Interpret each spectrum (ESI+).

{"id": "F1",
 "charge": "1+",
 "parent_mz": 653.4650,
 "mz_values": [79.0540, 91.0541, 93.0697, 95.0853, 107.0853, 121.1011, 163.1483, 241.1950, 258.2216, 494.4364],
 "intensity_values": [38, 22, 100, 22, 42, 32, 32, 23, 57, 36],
 "ion": ["C6H7+", "C7H7+", "C7H9+", "C7H11+", "C8H11+", "C9H13+", "C12H19+", "C18H25+", "C18H28N+", "C34H56NO+ (loss of C2H10NO5P)"]}
ID: Likely the lipid PE-Cer 34:5;O2 (C36H65N2O6P, [M+H]+). tR 1275 s.

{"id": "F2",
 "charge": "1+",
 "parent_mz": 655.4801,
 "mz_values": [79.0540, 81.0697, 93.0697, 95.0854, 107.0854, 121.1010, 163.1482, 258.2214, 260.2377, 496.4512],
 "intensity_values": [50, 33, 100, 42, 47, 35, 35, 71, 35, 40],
 "ion": ["C6H7+", "C6H9+", "C7H9+", "C7H11+", "C8H11+", "C9H13+", "C12H19+", "C18H28N+", "C18H30N+", "C34H58NO+ (loss of C2H10NO5P)"]}
ID: Likely formula C36H67N2O6P ([M+H]+, ion C36H68N2O6P+). Likely class: Organic phosphoric acids and derivatives. tR 1291 s.

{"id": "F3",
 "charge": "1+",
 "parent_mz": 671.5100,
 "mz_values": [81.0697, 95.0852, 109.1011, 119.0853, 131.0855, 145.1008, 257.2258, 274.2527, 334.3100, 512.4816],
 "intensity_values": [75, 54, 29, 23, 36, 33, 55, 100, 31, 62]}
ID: Formula candidates: C39H67N4O5+ (100% of fragment height). Low-mass fragments fit 145.1008 C11H13+, 131.0855 C10H11+, 119.0853 C9H11+, 109.1011 C8H13+, 95.0852 C7H11+, 81.0697 C6H9+. tR 1493 s.

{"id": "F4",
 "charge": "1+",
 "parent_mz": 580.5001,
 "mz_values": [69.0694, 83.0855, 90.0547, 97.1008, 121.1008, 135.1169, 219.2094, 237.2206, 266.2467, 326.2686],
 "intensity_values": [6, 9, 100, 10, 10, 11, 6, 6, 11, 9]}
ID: Low-mass fragments fit 135.1169 C10H15+, 121.1008 C9H13+, 97.1008 C7H13+, 90.0547 C3H8NO2+, 83.0855 C6H11+, 69.0694 C5H9+. tR 1474 s.

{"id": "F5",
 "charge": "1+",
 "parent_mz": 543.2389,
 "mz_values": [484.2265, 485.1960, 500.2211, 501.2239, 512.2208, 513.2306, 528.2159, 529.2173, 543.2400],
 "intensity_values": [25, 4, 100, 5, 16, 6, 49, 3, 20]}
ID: Formula candidates: C34H31N4O3+ (77% of fragment height). tR 1328 s.

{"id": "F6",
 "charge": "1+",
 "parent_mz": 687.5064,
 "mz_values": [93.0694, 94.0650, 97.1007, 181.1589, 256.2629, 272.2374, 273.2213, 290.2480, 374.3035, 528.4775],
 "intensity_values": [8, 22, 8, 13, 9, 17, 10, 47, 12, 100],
 "ion": ["C7H9+", "C6H8N+", "C7H13+", "C12H21O+", "C16H34NO+", "C19H30N+", "C19H29O+", "C19H32NO+", "", "C35H62NO2+ (loss of C2H10NO5P)"]}
ID: Likely the lipid PE-Cer 35:3;O3 (C37H71N2O7P, [M+H]+). tR 1263 s.

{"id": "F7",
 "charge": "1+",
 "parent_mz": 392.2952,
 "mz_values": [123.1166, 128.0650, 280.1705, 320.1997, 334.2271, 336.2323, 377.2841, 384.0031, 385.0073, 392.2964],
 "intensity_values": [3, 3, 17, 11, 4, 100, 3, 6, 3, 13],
 "ion": ["", "", "", "C22H26NO+ (loss of C5H12)", "", "C23H30NO+ (loss of C4H8)", "", "", "", "C27H38NO+ precursor"]}
ID: Likely formula C27H37NO ([M+H]+, ion C27H38NO+). tR 1339 s.

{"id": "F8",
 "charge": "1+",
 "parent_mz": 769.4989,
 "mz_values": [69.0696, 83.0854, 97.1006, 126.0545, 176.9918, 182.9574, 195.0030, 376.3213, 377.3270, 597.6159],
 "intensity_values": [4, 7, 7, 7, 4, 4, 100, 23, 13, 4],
 "ion": ["C5H9+", "C6H11+", "C7H13+", "", "C3H7NaO5P+", "", "C3H9NaO6P+", "", "C21H45O5+", ""]}
ID: Ion formula probably C40H75NaO10P+. tR 1465 s.

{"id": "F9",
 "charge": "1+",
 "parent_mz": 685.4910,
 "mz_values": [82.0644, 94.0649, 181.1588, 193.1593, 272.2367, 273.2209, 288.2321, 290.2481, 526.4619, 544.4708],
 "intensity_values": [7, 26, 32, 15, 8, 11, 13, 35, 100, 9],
 "ion": ["C5H8N+", "C6H8N+", "C12H21O+", "C13H21O+", "C19H30N+", "C19H29O+", "C19H30NO+", "C19H32NO+", "C35H60NO2+ (loss of C2H10NO5P)", "C35H62NO3+ (loss of C2H8NO4P)"]}
ID: Likely the lipid PE-Cer 35:4;O3 (C37H69N2O7P, [M+H]+). tR 1271 s.

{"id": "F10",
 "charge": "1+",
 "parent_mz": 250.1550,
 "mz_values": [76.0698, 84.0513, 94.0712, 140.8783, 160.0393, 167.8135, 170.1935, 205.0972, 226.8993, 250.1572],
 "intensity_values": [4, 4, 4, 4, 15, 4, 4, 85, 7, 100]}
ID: Formula candidates: C13H20N3O2+ (36% of fragment height). Mass differences fit C2H7N to 205.0972. tR 1499 s.

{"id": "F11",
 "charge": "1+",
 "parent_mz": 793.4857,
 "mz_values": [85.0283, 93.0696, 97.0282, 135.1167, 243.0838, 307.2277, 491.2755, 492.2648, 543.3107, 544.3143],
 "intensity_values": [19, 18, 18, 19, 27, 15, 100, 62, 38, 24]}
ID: Low-mass fragments fit 135.1167 C10H15+, 97.0282 C5H5O2+, 93.0696 C7H9+, 85.0283 C4H5O2+. tR 1314 s.

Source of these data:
Source given for the study: environmental samples
MS platform: Q Exactive
Study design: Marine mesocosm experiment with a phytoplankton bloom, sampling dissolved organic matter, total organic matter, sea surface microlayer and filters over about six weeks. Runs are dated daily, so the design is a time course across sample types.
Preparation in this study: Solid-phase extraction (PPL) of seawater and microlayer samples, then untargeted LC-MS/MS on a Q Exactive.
Extract: solid-phase extraction (PPL)
Setting: seaspray mesocosm
Material: total organic matter
Study: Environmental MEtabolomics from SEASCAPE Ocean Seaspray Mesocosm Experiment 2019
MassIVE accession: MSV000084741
